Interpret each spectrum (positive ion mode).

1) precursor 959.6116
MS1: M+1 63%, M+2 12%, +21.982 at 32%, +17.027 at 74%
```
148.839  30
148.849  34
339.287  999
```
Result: Probably LPE 18:1, C23H46NO7P, as [2M+H]+. This ion alone may not settle the call. (p = 0.81). Retention 3.5 min. Energy setting: 27.
Annotated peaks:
339.287 C21H39O3+

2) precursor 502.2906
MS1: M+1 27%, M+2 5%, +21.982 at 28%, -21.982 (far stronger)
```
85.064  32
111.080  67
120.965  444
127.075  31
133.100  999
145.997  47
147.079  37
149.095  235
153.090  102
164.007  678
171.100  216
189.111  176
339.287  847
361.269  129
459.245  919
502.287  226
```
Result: Ion C23H46NNaO7P+, likely [M+Na]+ of C23H46NO7P; structure open. Likely class: Glycerophospholipids. (p = 0.98). Retention 3.5 min. Energy setting: 27.
Annotated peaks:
111.080 C7H11O+
133.100 C10H13+
145.997 C2H6NNaO3P+
149.095 C10H13O+
153.090 C9H13O2+
164.007 C2H8NNaO4P+
171.100 C9H15O3+
189.111 C9H17O4+
339.287 C21H39O3+
361.269 C21H38NaO3+
459.245 C21H41NaO7P+
502.287 C23H46NNaO7P+ (precursor)

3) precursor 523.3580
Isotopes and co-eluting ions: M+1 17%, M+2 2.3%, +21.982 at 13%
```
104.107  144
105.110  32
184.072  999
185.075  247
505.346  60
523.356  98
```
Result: Ion formula C26H53NO7P+; adduct and structure open. What was isolated is the M+1 isotope of that ion. (p = 0.98). Retention 3.6 min. Energy setting: 27.

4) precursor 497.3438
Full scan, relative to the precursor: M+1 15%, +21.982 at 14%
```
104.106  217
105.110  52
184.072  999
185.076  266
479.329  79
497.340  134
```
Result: Ion formula C24H51NO7P+; adduct and structure open. What was isolated is the M+1 isotope of that ion. (p = 0.97). Retention 3.5 min. Energy setting: 27.

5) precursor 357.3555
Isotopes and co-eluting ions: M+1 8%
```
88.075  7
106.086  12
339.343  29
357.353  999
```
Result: Ion formula C22H46NO2+; adduct and structure open. What was isolated is the M+1 isotope of that ion. Retention 3.5 min. Energy setting: 27.

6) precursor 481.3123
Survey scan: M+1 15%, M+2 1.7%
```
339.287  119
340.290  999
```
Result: Ion formula C23H47NO7P+; adduct and structure open. What was isolated is the M+1 isotope of that ion. Retention 3.5 min. Energy setting: 27.

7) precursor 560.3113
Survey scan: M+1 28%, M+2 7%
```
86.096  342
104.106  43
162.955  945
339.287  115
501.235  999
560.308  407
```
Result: Probably LPC 18:1, C26H52NO7P, as [M+K]+. (p = 0.84). Retention 3.5 min. Energy setting: 27.
Annotated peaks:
86.096 C5H12N+
104.106 C5H14NO+
162.955 C2H5KO4P+
339.287 C21H39O3+
501.235 C23H43KO7P+
560.308 C26H52KNO7P+ (precursor)

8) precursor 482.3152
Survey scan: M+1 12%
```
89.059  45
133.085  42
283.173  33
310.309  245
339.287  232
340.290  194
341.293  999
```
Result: Ion formula probably C23H47NO7P+. What was isolated is the M+2 isotope of that ion. Retention 3.6 min. Energy setting: 27.

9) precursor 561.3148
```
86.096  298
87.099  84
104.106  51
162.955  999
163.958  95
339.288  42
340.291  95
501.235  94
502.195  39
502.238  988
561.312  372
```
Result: Probably LPC 18:1, C26H52NO7P, as [M+K]+. What was isolated is the M+1 isotope of that ion. (p = 0.74). Retention 3.5 min. Energy setting: 27.

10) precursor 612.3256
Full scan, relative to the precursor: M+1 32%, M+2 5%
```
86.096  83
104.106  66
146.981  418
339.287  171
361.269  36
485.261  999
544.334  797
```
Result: Fragments with one fitting formula: 104.106 C5H14NO+, 86.096 C5H12N+. Candidate ion formulas, none certain: C29H52NNaO9P+ (100% of fragment height). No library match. Retention 3.5 min. Energy setting: 27.

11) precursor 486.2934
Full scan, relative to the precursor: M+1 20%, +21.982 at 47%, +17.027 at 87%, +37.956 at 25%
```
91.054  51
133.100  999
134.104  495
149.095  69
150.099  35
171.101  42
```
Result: [M+H]+ of C29H40O6; best candidate, uncertain: CCCc1ccc(C2OC(C(O)CO)C3OC(c4ccc(CCC)cc4)OC(CCC)C3O2)cc1. What was isolated is the M+1 isotope of that ion. (p = 0.69). Retention 3.6 min. Energy setting: 27.

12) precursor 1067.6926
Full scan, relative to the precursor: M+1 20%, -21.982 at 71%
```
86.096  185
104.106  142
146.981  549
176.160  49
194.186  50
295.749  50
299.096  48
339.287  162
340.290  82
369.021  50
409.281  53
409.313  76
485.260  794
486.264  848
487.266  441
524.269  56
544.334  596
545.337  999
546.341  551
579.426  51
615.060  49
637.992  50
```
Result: Ion formula probably C52H104N2NaO14P2+. What was isolated is the M+2 isotope of that ion. (p = 0.90). Retention 3.5 min. Energy setting: 27.

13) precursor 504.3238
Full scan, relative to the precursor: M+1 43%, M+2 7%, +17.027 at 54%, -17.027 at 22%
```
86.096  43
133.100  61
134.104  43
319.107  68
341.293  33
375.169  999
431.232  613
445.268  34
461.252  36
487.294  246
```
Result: Ion formula probably C29H44NO6+. What was isolated is the M+2 isotope of that ion. Retention 3.5 min. Energy setting: 27.

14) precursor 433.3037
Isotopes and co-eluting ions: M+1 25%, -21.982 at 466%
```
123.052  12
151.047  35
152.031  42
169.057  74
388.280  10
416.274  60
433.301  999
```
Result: Probably FA 18:1 amide of glutamine, C23H42N2O4, as [M+Na]+. (p = 0.75). Retention 3.5 min. Energy setting: 27.
Annotated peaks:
123.052 C4H8N2NaO+
151.047 C5H8N2NaO2+
152.031 C5H7NNaO3+
169.057 C5H10N2NaO3+
388.280 C22H39NNaO3+
416.274 C23H39NNaO4+
433.301 C23H42N2NaO4+ (precursor)

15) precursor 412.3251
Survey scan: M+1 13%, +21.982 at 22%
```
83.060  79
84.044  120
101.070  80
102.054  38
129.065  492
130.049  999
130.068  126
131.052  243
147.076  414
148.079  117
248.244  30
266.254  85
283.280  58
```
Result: Ion C23H43N2O4+, likely [M+H]+ of C23H42N2O4; structure open. Likely class: Carboxylic acids and derivatives. What was isolated is the M+1 isotope of that ion. (p = 0.92). Retention 3.5 min. Energy setting: 27.

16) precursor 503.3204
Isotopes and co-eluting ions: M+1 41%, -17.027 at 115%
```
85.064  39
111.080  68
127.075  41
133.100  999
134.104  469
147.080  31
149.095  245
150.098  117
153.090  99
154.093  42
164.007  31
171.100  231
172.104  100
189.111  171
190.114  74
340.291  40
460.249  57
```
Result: [M+NH4]+ of C29H40O6, probably CCCc1ccc(C2OC(C(O)CO)C3OC(c4ccc(CCC)cc4)OC(CCC)C3O2)cc1. What was isolated is the M+1 isotope of that ion. (p = 0.75). Retention 3.6 min. Energy setting: 27.

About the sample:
Organism or sample type: Helicoverpa armigera
Mass spectrometer: Thermo Fusion Tribrid Orbitrap
Study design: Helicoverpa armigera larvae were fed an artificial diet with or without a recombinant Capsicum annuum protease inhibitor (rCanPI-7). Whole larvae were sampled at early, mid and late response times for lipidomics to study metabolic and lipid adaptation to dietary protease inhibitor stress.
Treatment: artificial diet (control)
Method: positive mode
Medium: artificial diet
Time: early response (0.5-6 h)
Material: whole larvae
Data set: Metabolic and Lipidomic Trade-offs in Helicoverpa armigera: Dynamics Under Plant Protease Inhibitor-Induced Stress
